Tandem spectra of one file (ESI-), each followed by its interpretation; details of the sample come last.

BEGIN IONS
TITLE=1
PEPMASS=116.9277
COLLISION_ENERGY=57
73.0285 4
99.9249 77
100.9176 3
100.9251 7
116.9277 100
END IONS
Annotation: Reads as inorganic or metal-containing ion. (p = 0.65). Eluted at 0.4 min.

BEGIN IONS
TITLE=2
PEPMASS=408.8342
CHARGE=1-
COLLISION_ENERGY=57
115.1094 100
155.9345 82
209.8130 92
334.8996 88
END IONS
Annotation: Reads as inorganic or metal-containing ion. (p = 0.65). Eluted at 0.4 min.

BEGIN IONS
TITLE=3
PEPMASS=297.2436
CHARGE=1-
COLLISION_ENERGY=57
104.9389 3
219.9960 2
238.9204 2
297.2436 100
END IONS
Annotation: Best ion formula, uncertain: C18H33O3-. Eluted at 0.4 min.

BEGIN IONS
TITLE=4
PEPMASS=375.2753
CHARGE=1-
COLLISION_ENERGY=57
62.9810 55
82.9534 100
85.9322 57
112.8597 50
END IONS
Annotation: Best ion formula, uncertain: C20H39O6-. Much of the strong signal is not assigned to this ion. Eluted at 0.4 min.

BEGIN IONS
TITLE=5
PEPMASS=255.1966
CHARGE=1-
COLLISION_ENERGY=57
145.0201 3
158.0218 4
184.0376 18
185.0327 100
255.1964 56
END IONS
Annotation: Best ion formula, uncertain: C15H27O3-. This scan alone may not settle the call. Eluted at 0.4 min.

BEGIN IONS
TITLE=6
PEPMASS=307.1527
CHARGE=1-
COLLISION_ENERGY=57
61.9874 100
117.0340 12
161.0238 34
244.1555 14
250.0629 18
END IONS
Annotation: Formula: undetermined. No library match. Eluted at 0.5 min.

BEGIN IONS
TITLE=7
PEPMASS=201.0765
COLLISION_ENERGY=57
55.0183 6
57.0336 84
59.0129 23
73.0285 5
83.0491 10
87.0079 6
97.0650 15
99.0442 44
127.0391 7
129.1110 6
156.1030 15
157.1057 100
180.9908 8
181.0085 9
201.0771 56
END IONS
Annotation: Best ion formula, uncertain: C9H13O5-. (p = 0.83). Eluted at 0.5 min.
Annotated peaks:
55.0183 C3H3O- (C6H10O4 lost)
57.0336 C3H5O- (C6H8O4 lost)
59.0129 C2H3O2- (C7H10O3 lost)
73.0285 C3H5O2- (C6H8O3 lost)
83.0491 C5H7O- (C4H6O4 lost)
87.0079 C3H3O3- (C6H10O2 lost)
97.0650 C6H9O- (C3H4O4 lost)
99.0442 C5H7O2- (C4H6O3 lost)
127.0391 C6H7O3- (C3H6O2 lost)
201.0771 precursor

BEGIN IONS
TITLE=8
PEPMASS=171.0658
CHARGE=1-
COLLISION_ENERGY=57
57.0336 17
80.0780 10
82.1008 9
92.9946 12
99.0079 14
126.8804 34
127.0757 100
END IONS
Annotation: Best ion formula, uncertain: C8H11O4-. (p = 0.83). Eluted at 0.5 min.
Annotated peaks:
57.0336 C3H5O- (C5H6O3 lost)
99.0079 C4H3O3- (C4H8O lost)
127.0757 C7H11O2- (CO2 lost)

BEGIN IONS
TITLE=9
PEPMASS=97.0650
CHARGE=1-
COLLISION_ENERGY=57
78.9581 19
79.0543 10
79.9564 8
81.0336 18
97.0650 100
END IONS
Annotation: Composition C6H9O-; not identified further. (p = 0.90). Eluted at 0.5 min.
Annotated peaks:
79.0543 C6H7- (H2O lost)
81.0336 C5H5O- (CH4 lost)
97.0650 precursor

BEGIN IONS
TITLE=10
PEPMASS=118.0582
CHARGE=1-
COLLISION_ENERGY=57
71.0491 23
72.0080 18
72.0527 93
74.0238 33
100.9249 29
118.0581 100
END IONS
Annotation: Composition C5H9O3-; not identified further. The selected precursor is its M+1 isotope peak. Eluted at 0.6 min.

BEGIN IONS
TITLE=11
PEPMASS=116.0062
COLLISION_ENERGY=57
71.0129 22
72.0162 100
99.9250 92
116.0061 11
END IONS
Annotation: Best ion formula, uncertain: C4H3O4-. The selected precursor is its M+1 isotope peak. Eluted at 0.6 min.

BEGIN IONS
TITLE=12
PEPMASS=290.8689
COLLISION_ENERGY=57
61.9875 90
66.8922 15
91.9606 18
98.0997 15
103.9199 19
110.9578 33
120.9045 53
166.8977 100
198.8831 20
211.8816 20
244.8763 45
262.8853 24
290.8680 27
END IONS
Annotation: Reads as inorganic or metal-containing ion. (p = 0.80). Eluted at 0.7 min.

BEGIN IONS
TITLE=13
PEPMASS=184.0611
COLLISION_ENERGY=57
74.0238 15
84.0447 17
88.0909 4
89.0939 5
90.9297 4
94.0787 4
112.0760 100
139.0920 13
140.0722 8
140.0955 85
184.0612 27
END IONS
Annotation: C8H10NO4-; most likely C8H11NO4 as [M-H]-. No structure assigned. Likely class: Carboxylic acids and derivatives. (p = 0.88) The spectrum may be mixed. Eluted at 0.7 min.
Ranked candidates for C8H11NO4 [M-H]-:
CC=CCC(=O)C(=O)NCC(=O)O (in silico) (0.17)
2-(2,7-dioxoazepan-1-yl)acetic acid, O=C(O)CN1C(=O)CCCCC1=O (0.06)
none of these (0.77)
Annotated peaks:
74.0238 C2H4NO2- (C6H6O2 lost)
84.0447 C4H6NO- (C4H4O3 lost)
112.0760 C6H10NO- (C2O3 lost)
184.0612 precursor

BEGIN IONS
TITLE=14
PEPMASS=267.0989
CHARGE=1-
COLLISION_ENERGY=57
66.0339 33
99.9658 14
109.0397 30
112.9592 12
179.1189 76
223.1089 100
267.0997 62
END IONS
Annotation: Neutral losses: CO2 to 223.1089. Tentative formulas, best first: C12H15N2O5-, score 0.84. The first would be C12H16N2O5 as [M-H]-. Under C12H15N2O5-: peaks explained: 223.1089 C11H15N2O3-, 179.1189 C10H15N2O-, 109.0397 C5H5N2O-, 66.0339 C4H4N-. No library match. Eluted at 0.8 min.

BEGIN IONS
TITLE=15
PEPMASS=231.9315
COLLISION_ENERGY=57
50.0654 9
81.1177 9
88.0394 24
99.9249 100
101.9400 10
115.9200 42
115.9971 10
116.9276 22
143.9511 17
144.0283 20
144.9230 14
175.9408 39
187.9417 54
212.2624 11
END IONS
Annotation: Reads as inorganic or metal-containing ion. (p = 0.80). Eluted at 0.8 min.

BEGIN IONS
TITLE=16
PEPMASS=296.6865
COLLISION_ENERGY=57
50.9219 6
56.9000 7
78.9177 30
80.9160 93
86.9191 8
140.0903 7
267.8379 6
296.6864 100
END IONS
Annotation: Reads as inorganic or metal-containing ion. (p = 0.65). Eluted at 1.3 min.

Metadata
Acquired on: Thermo Q Exactive HF hybrid Orbitrap
Run type: pooled QC
Sample: material: Media; factor: Pool; sample source: bacterial growth media
Study: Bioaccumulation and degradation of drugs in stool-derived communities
